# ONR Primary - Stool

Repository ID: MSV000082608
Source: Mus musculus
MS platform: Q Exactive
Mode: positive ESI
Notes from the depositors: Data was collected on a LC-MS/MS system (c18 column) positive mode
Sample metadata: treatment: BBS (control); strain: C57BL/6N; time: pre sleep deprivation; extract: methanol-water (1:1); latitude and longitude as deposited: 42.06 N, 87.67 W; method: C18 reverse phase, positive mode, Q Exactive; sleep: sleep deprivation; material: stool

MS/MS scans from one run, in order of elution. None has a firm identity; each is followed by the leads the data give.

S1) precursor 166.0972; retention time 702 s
83.060|6% (C4H7N2+ (C4H5NO lost))
84.045|34% (C4H6NO+ (C4H6N2 lost))
115.964|34%
116.972|8%
124.087|100% (C6H10N3+ (C2H2O lost))
125.073|6%
125.082|43%
148.087|18% (C8H10N3+ (H2O lost))
149.071|12% (C8H9N2O+ (NH3 lost))
166.097|98% (C8H12N3O+ (precursor))
Best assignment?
Likely formula C8H11N3O ([M+H]+, ion C8H12N3O+).
Possible structures for C8H11N3O [M+H]+ (probability): N-(2,5-dimethylpyrimidin-4-yl)acetamide, CC(=O)Nc1nc(C)ncc1C (in silico) (9%); CC(=O)Nc1cnc(C)nc1C (in silico) (4%); CC(=O)Nc1nc(C)cnc1C (in silico) (4%); not listed (83%)

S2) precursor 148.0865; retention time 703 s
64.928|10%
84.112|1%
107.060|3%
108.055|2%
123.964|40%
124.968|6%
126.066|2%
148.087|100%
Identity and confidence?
Ion formula C8H10N3+; adduct and structure open. This scan alone may not settle the call.

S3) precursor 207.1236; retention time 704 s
83.060|20% (C4H7N2+)
84.045|5% (C4H6NO+)
115.964|100%
124.087|10% (C6H10N3+ (C4H5NO lost))
133.974|31%
148.087|29% (C8H10N3+ (C2H5NO lost))
165.113|84% (C8H13N4+ (C2H2O lost))
165.991|8%
166.097|38% (C8H12N3O+ (C2H3N lost))
184.001|9%
207.123|22% (C10H15N4O+ (precursor))
What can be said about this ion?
Ion formula C10H15N4O+; adduct and structure open.

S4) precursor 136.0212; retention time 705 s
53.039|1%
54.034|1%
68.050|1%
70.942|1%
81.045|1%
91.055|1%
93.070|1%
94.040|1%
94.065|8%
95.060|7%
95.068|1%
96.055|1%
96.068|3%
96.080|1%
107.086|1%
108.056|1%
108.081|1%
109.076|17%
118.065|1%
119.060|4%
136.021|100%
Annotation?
Best ion formula, uncertain: C7H6NS+. The call may need more than this one scan.

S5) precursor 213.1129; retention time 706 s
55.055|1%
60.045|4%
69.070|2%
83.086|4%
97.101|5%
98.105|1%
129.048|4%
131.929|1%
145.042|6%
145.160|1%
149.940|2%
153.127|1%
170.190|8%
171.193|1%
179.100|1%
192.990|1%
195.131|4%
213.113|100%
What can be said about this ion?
Best ion formula, uncertain: C12H13N4+. This scan alone may not settle the call.

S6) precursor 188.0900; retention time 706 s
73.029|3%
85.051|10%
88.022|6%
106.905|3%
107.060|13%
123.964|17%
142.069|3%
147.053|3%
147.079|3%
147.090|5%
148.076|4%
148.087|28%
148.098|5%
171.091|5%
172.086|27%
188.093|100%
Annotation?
Likely siloxane background ion. This scan alone may not settle the call.

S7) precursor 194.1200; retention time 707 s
58.065|23% (C3H8N+)
60.045|2%
68.943|3%
93.069|4% (C7H9+)
107.049|5% (C7H7O+ (C4H9NO lost))
107.085|5% (C8H11+ (C3H5NO2 lost))
111.091|3%
124.086|3%
135.044|74% (C8H7O2+ (C3H9N lost))
135.091|9%
135.117|9% (C10H15+ (CHNO2 lost))
136.048|2%
136.086|4%
148.976|4%
152.081|3%
152.092|3%
152.118|7%
152.143|6%
153.076|2%
176.117|1%
177.101|2%
194.116|100% (C11H16NO2+ (precursor))
What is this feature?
Best ion formula, uncertain: C11H16NO2+.

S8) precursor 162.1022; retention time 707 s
94.065|2% (C6H8N+ (C3H4N2 lost))
95.060|1% (C5H7N2+ (C4H5N lost))
111.968|1%
121.076|3% (C7H9N2+ (C2H3N lost))
121.966|2%
122.071|2% (C6H8N3+ (C3H4 lost))
122.084|2% (C7H10N2+•)
122.096|1% (C8H12N+ (CN2 lost))
123.079|1% (C6H9N3+•)
129.978|1%
135.091|1% (C8H11N2+ (HCN lost))
136.087|1% (C7H10N3+ (C2H2 lost))
138.992|4%
145.075|2% (C9H9N2+ (NH3 lost))
146.096|1%
147.079|2% (C8H9N3+•)
162.102|100% (C9H12N3+ (precursor))
What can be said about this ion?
Ion formula C9H12N3+; adduct and structure open.

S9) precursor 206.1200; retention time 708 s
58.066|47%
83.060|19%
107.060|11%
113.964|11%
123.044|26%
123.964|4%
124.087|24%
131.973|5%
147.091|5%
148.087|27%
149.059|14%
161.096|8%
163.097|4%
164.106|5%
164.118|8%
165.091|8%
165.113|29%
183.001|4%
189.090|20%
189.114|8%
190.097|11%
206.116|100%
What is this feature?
By mass alone: 58.066 C3H8N+. Formula: undetermined. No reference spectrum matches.

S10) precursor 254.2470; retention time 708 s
55.055|10% (C4H7+)
57.070|19% (C4H9+)
58.065|3%
60.045|24% (C2H6NO+)
69.070|35% (C5H9+)
71.086|4% (C5H11+)
83.086|33% (C6H11+)
85.101|4% (C6H13+)
97.101|23% (C7H13+)
107.060|6%
111.117|12% (C8H15+)
125.132|6% (C9H17+)
137.900|3%
148.087|4%
172.087|12%
185.889|4%
212.237|69% (C14H30N+ (C2H2O lost))
213.113|27%
214.097|6%
220.883|4%
237.114|36%
254.247|100% (C16H32NO+ (precursor))
Which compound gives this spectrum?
Likely formula C16H31NO ([M+H]+, ion C16H32NO+).

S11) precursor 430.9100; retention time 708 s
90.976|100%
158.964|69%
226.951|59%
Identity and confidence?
Likely inorganic or metal-containing ion.

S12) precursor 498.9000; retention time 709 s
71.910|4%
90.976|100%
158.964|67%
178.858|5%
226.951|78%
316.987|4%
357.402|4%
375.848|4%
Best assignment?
Likely salt cluster ion: C7H3O10F6Na6+.

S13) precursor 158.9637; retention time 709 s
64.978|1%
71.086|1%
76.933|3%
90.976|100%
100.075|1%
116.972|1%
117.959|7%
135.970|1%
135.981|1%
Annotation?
Likely inorganic or metal-containing ion.

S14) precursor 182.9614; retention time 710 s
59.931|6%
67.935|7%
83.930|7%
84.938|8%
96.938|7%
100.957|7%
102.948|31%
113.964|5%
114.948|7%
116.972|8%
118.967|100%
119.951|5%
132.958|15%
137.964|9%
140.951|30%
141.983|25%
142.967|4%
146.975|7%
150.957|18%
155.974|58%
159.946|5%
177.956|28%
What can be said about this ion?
Likely inorganic or metal-containing ion.

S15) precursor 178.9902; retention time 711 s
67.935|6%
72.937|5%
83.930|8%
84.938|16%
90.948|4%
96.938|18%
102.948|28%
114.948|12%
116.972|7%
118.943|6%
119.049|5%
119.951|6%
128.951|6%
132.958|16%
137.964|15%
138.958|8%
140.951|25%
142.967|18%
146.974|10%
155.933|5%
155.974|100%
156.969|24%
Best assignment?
Likely inorganic or metal-containing ion.

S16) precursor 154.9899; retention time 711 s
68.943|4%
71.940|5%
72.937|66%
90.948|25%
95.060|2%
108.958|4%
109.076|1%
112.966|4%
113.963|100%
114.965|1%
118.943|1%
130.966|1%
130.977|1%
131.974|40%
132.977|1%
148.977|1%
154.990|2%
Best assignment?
Likely inorganic or metal-containing ion.

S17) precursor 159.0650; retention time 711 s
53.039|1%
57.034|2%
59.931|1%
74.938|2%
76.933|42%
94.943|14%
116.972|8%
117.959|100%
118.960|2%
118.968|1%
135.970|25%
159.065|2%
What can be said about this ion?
Likely inorganic or metal-containing ion.

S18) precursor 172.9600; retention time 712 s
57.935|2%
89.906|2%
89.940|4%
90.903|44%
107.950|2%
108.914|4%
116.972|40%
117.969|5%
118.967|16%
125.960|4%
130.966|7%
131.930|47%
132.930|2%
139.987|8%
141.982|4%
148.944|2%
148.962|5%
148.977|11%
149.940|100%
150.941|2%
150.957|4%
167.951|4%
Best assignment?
Likely inorganic or metal-containing ion.

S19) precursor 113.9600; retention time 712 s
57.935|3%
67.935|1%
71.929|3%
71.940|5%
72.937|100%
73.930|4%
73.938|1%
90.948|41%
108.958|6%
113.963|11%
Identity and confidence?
Likely inorganic or metal-containing ion.

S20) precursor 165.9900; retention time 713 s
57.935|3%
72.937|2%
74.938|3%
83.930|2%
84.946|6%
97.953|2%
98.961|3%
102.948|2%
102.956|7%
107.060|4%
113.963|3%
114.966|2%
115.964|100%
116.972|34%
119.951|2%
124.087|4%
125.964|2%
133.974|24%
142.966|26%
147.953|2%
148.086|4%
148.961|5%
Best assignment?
Likely inorganic or metal-containing ion.

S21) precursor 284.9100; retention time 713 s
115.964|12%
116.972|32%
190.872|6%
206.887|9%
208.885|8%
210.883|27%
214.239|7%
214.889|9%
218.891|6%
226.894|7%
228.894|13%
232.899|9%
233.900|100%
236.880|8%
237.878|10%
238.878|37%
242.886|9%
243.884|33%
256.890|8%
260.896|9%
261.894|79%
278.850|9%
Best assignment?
Likely inorganic or metal-containing ion.

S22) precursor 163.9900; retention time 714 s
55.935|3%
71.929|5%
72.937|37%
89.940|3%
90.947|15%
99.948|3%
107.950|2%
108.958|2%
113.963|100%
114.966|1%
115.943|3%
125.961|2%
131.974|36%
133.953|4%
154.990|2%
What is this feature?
Likely inorganic or metal-containing ion.
